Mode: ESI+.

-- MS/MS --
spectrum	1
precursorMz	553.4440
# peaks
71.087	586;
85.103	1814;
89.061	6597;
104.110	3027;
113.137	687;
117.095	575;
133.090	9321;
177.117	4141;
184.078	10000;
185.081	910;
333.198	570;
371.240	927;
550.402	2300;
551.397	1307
Tentative composition C28H61N2O8+. This ion alone may not settle the call. Retention 7.3 min.
Peak assignments: 71.087 C5H11+; 85.103 C6H13+; 371.240 C15H35N2O8+

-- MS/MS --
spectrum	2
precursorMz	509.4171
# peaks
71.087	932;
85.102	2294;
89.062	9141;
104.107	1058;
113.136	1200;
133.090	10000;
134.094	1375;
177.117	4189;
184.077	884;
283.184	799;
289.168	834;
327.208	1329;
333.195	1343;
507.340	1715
Fragments with one fitting formula: 104.107 C5H14NO+, 85.102 C6H13+, 71.087 C5H11+. Retention 7.3 min.

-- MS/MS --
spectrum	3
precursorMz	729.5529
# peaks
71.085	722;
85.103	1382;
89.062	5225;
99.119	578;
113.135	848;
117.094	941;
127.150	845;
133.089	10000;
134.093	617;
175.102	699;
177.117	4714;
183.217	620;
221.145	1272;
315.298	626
Fragments with one fitting formula: 89.062 C4H9O2+, 85.103 C6H13+, 71.085 C5H11+. Retention 7.3 min.

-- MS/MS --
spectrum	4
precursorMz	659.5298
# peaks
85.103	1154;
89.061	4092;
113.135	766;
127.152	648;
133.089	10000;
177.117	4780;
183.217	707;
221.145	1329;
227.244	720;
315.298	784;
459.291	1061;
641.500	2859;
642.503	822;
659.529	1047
Tentative composition C39H72NaO6+. The call may need more than this one scan. Much of the strong signal is not assigned to this ion. Retention 7.3 min.

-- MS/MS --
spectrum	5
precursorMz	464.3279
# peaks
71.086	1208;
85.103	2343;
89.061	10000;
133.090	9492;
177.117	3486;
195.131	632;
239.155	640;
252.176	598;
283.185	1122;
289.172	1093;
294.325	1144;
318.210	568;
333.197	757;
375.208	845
Fragments with one fitting formula: 89.061 C4H9O2+, 85.103 C6H13+, 71.086 C5H11+. Retention 7.4 min.

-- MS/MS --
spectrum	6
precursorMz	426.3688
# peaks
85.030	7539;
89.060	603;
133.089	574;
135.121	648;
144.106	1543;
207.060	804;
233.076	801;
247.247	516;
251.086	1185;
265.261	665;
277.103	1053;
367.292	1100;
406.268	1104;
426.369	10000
Precursor loses C3H9N to 367.292. Fragments with one fitting formula: 89.060 C4H9O2+, 85.030 C4H5O2+. Retention 7.4 min.

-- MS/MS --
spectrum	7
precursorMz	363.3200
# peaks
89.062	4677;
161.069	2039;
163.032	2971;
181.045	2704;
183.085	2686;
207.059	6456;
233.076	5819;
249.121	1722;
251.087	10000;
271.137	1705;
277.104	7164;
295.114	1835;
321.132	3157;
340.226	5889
Fragments with one fitting formula: 89.062 C4H9O2+. Retention 7.4 min.

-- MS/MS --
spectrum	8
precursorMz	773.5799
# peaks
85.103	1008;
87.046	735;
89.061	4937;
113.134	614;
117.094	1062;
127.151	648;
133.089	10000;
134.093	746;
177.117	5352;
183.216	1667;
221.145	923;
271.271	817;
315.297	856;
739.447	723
Fragments with one fitting formula: 113.134 C8H17+, 89.061 C4H9O2+, 87.046 C4H7O2+, 85.103 C6H13+. Retention 7.4 min.

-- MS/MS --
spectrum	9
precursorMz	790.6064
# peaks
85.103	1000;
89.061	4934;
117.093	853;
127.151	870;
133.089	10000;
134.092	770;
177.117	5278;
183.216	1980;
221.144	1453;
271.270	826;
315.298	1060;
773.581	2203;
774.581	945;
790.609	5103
Precursor loses NH3 to 773.581. Fragments with one fitting formula: 117.093 C6H13O2+, 89.061 C4H9O2+, 85.103 C6H13+. Retention 7.4 min.

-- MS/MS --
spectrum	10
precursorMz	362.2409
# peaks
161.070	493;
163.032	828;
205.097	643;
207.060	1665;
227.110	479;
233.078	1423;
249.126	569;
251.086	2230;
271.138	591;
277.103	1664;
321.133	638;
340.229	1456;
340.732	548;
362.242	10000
No confident match or formula. Retention 7.4 min.

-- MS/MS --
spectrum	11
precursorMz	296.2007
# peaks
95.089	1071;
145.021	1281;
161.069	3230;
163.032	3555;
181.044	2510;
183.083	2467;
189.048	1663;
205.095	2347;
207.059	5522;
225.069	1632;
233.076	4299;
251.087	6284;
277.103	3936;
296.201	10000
Not annotated. Retention 7.5 min.

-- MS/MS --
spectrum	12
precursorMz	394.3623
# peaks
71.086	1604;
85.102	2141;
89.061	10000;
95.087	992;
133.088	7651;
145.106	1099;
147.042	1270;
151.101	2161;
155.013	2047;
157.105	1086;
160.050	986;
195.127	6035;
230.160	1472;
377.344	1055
Fragments with one fitting formula: 95.087 C7H11+, 89.061 C4H9O2+, 85.102 C6H13+, 71.086 C5H11+. Retention 7.5 min.

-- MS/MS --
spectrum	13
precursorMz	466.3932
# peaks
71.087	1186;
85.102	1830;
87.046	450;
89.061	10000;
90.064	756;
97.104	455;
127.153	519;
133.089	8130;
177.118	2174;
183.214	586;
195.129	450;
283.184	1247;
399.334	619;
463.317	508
Fragments with one fitting formula: 89.061 C4H9O2+, 85.102 C6H13+, 71.087 C5H11+. Retention 7.5 min.

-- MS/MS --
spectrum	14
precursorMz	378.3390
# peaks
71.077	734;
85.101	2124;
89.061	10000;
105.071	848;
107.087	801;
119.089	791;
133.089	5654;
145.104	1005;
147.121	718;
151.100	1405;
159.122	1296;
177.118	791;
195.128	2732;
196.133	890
Fragments with one fitting formula: 107.087 C8H11+, 89.061 C4H9O2+, 85.101 C6H13+. Retention 7.5 min.

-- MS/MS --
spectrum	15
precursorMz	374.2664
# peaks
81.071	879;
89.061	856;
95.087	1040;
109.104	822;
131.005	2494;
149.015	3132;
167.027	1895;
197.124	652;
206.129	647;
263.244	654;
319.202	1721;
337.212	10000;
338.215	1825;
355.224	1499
Fragments with one fitting formula: 95.087 C7H11+, 89.061 C4H9O2+, 81.071 C6H9+. Retention 7.6 min.

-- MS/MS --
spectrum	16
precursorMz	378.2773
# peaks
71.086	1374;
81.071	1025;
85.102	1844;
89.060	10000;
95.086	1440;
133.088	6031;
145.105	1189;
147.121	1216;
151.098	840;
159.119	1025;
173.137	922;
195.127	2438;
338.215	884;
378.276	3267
Fragments with one fitting formula: 95.086 C7H11+, 89.060 C4H9O2+, 85.102 C6H13+, 81.071 C6H9+, 71.086 C5H11+. Retention 7.7 min.

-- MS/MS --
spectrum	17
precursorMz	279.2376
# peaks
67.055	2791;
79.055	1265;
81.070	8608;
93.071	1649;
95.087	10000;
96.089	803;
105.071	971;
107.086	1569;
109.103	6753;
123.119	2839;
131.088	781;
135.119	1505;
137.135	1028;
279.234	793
Fragments with one fitting formula: 79.055 C6H7+, 67.055 C5H7+. Retention 7.7 min.

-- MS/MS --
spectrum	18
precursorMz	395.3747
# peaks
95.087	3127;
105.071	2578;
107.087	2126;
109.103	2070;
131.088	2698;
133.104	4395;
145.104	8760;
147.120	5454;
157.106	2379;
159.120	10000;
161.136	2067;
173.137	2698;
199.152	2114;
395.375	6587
Fragments with one fitting formula: 109.103 C8H13+, 107.087 C8H11+, 95.087 C7H11+. Retention 7.8 min.

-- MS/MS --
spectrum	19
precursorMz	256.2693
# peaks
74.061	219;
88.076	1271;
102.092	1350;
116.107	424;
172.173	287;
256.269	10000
Unassigned. Retention 7.8 min.

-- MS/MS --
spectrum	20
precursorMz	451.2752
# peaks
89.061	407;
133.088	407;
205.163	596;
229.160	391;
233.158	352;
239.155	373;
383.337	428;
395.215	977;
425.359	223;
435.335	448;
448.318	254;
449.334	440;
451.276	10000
Precursor loses C4H8 to 395.215. Fragments with one fitting formula: 89.061 C4H9O2+. Retention 7.9 min.

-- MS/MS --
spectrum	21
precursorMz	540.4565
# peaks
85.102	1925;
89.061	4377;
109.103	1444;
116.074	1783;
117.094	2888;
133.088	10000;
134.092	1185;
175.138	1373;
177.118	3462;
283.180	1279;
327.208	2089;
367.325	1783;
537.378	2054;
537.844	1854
Fragments with one fitting formula: 109.103 C8H13+, 89.061 C4H9O2+, 85.102 C6H13+. Retention 7.9 min.

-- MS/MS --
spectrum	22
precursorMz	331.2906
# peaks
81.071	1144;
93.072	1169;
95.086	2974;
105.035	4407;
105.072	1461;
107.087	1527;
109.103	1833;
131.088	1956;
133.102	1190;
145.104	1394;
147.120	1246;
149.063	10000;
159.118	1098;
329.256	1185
Fragments with one fitting formula: 109.103 C8H13+, 107.087 C8H11+, 81.071 C6H9+. Retention 8.0 min.

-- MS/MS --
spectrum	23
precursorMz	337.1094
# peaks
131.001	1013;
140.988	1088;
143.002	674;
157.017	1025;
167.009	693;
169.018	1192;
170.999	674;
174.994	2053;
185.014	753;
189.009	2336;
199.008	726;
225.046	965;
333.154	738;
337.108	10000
Tentative composition C18H18NaO5+. A better scan would help confirm this. Retention 8.1 min.

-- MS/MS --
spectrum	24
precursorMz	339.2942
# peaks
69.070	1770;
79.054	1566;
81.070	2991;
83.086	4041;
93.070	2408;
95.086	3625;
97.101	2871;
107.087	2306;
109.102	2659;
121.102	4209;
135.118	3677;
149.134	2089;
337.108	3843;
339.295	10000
Fragments with one fitting formula: 149.134 C11H17+, 135.118 C10H15+, 121.102 C9H13+, 109.102 C8H13+, 107.087 C8H11+, 97.101 C7H13+, 95.086 C7H11+, 93.070 C7H9+, 83.086 C6H11+, 69.070 C5H9+. Retention 8.1 min.

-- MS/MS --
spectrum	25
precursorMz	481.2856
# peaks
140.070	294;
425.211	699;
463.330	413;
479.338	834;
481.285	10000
Tentative composition C32H37N2O2+. A better scan would help confirm this. Retention 8.3 min.

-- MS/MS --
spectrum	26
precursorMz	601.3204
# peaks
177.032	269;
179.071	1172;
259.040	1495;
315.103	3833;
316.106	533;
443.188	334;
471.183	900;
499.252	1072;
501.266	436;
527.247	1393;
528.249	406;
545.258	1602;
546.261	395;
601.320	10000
Precursor loses C4H8 to 545.258. Formula candidates: C37H45O7+, score 0.12. Retention 8.3 min.

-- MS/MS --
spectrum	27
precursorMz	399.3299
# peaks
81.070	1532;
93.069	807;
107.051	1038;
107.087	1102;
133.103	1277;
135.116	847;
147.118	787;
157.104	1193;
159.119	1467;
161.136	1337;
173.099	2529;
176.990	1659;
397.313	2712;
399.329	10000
Fragments with one fitting formula: 107.087 C8H11+. Retention 8.4 min.

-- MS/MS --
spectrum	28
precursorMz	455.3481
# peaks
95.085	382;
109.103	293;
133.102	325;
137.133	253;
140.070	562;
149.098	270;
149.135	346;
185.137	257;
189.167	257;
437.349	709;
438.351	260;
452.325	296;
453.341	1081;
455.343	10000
Fragments with one fitting formula: 137.133 C10H17+, 109.103 C8H13+. Retention 8.5 min.

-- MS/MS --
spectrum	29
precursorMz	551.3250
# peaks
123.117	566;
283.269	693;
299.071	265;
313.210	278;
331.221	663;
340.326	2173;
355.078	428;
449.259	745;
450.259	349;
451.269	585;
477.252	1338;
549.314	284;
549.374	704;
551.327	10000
Tentative composition C33H44FN2O4+. A better scan would help confirm this. Retention 8.5 min.
Chance of each structure for C33H43FN2O4 [M+H]+: Cc1nc2c(cc(C3CCC(C)(C)CC3)n2C)c(-c2cc(F)c3c(c2C)CCCO3)c1C(OC(C)(C)C)C(=O)O: 0.27; other: 0.73
Peak assignments: 123.117 C9H15+; 450.259 C32H33FN+; 477.252 C29H34FN2O3+ loss of C4H10O; 551.327 C33H44FN2O4+ precursor

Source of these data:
Sample origin: Homo sapiens
Acquired on: maXis
Preparation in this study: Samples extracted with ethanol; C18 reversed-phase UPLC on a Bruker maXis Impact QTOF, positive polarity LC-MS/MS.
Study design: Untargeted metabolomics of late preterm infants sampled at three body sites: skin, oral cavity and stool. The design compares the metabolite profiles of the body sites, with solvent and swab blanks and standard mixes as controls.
Material: feces
Method: C18 RP-UPLC maXis Impact positive mode
Clinical group: healthy late preterm infant
MassIVE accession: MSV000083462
